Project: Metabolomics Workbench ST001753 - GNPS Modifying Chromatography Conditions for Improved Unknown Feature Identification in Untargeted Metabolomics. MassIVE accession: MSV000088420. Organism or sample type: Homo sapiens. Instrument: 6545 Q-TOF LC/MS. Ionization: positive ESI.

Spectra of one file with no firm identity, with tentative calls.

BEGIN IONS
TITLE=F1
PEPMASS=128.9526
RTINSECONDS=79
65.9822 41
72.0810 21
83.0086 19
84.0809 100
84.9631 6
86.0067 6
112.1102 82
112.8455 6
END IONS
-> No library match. No formula scored well.

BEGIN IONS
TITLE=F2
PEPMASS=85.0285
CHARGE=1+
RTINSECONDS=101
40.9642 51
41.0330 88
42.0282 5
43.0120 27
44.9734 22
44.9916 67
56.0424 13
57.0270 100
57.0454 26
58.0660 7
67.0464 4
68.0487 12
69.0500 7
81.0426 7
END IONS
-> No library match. No formula scored well.

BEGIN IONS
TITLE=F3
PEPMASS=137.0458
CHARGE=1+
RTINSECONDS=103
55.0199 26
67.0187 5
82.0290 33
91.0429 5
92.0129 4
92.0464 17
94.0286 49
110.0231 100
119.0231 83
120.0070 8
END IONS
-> [M+H]+ of C5H4N4O; best candidate, uncertain: Hypoxanthine, Oc1ncnc2nc[nH]c12.

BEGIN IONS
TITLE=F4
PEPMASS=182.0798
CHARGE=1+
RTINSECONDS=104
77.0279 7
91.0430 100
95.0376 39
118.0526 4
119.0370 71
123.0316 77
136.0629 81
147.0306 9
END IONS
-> Ion formula C9H12NO3+; adduct and structure open. Estimated probability 0.97.

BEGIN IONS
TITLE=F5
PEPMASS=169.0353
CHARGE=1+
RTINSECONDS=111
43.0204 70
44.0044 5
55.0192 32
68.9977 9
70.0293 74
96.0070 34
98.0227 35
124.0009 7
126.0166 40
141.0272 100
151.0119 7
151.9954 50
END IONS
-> C5H5N4O3+; most likely C5H4N4O3 as [M+H]+. No structure assigned.

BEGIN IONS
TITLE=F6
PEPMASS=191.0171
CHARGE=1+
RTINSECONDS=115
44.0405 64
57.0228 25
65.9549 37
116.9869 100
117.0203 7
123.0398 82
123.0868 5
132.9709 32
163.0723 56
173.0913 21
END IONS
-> Best ion formula, uncertain: C5H4N4NaO3+. This ion alone may not settle the call. Some main peaks are unassigned, so the spectrum may be mixed.

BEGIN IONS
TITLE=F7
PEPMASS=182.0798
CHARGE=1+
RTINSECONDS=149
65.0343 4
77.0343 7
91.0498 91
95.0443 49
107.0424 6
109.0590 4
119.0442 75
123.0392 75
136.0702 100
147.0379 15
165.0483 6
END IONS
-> Ion formula C9H12NO3+; adduct and structure open. Some main peaks are unassigned, so the spectrum may be mixed.

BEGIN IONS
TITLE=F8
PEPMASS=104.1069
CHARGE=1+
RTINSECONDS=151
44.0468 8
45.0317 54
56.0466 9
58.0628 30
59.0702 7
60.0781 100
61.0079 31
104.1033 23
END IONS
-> Ion formula C5H14NO+; adduct and structure open. This scan alone may not settle the call. Some main peaks are unassigned, so the spectrum may be mixed.

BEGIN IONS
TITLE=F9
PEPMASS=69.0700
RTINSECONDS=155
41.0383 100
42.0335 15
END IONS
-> Best ion formula, uncertain: C5H9+. Estimated probability 0.88.
Candidates for C5H10O [M+H-H2O]+, with the chance of each: 2-methyl-3-buten-2-ol, C=CC(C)(C)O, p=0.21; PRENOL, CC(C)=CCO, p=0.04; none of these, p=0.75
Peaks: 41.0383 = C3H5+

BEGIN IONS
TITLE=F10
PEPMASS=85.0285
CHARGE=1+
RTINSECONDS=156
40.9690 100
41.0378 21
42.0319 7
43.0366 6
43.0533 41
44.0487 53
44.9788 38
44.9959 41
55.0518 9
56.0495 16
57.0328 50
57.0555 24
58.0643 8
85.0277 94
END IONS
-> Best ion formula, uncertain: C4H5O2+. This spectrum alone may not be enough to confirm it. Some main peaks are unassigned, so the spectrum may be mixed.

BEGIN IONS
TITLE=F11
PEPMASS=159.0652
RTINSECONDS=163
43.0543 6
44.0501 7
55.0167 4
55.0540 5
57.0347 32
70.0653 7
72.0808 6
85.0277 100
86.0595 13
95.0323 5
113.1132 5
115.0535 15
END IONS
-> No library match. No formula scored well. By mass alone: 86.0595 C4H8NO+, 43.0543 C3H7+.

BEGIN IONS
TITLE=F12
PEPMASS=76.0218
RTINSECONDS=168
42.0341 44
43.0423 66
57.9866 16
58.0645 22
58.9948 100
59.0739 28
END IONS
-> [M+H]+ of C2H5NS; best candidate, uncertain: Thioacetamide, CC(=N)S. Estimated probability 0.57.
Candidates for C2H5NS [M+H]+, with the chance of each: Thioacetamide, CC(=N)S, p=0.57; 2-aminoethenethiol, NC=CS, p=0.12; none of these, p=0.31
Peaks: 58.9948 = C2H3S+; 42.0341 = C2H4N+

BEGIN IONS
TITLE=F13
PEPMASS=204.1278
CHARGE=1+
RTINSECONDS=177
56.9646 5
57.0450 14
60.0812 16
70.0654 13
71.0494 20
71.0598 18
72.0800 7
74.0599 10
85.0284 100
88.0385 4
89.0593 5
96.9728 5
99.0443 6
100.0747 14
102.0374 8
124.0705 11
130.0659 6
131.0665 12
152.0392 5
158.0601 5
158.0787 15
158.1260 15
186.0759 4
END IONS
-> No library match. No formula scored well. By mass alone: 130.0659 C9H8N+, 71.0598 C3H7N2+, 70.0654 C4H8N+, 60.0812 C3H10N+, 57.0450 C2H5N2+.

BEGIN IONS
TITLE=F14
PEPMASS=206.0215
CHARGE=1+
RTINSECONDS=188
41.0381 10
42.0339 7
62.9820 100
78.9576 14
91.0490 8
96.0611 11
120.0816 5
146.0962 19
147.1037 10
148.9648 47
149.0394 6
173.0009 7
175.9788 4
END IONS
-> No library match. No formula scored well. By mass alone: 42.0339 C2H4N+, 41.0381 C3H5+.

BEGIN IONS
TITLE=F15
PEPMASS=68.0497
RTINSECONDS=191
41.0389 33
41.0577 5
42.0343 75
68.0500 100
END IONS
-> Ion formula C4H6N+; adduct and structure open. Estimated probability 0.99.
Candidates for C4H5N [M+H]+, with the chance of each: Methacrylonitrile, C=C(C)C#N, p=0.11; Pyrrole, c1cc[nH]c1, p=0.05; 3-methylidenecyclopropen-1-amine, C=C1C=C1N, p=0.04; cyclobut-2-en-1-imine, N=C1C=CC1, p=0.03; none of these, p=0.77
Peaks: 68.0500 = precursor; 42.0343 = C2H4N+; 41.0389 = C3H5+

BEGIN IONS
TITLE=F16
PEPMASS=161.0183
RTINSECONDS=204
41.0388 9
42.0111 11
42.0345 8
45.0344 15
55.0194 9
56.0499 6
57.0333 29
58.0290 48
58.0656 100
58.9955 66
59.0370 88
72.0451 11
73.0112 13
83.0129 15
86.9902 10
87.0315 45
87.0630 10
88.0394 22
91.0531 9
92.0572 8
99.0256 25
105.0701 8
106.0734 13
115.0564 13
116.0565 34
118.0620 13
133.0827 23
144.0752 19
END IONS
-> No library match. No formula scored well. By mass alone: 83.0129 C4H3O2+, 58.0290 C2H4NO+.

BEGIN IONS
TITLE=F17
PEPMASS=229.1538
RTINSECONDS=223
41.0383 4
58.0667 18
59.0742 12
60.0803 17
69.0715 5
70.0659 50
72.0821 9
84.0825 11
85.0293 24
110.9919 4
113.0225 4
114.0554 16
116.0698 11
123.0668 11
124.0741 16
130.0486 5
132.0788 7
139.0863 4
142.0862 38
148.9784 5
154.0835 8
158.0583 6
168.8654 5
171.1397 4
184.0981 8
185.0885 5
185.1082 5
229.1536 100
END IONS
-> Best ion formula, uncertain: C11H21N2O3+. Estimated probability 0.54.
Peaks: 229.1536 = precursor; 142.0862 = C7H12NO2+; 139.0863 = C7H11N2O+; 130.0486 = C5H8NO3+; 116.0698 = C5H10NO2+; 114.0554 = C5H8NO2+; 113.0225 = C5H5O3+; 85.0293 = C4H5O2+; 70.0659 = C4H8N+; 60.0803 = C3H10N+; 41.0383 = C3H5+

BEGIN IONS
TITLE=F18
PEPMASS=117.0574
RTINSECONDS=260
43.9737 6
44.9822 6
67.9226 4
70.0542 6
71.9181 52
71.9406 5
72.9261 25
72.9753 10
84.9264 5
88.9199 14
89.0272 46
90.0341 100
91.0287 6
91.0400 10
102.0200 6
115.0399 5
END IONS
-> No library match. No formula scored well. Losses from the precursor: C2H4 to 89.0272. By mass alone: 90.0341 C6H4N+.

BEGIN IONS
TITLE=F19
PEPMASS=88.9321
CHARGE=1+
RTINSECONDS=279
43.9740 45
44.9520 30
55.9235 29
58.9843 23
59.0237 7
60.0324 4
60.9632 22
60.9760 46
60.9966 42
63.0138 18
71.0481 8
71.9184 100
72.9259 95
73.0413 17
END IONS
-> Likely inorganic or metal-containing ion. Estimated probability 0.80.
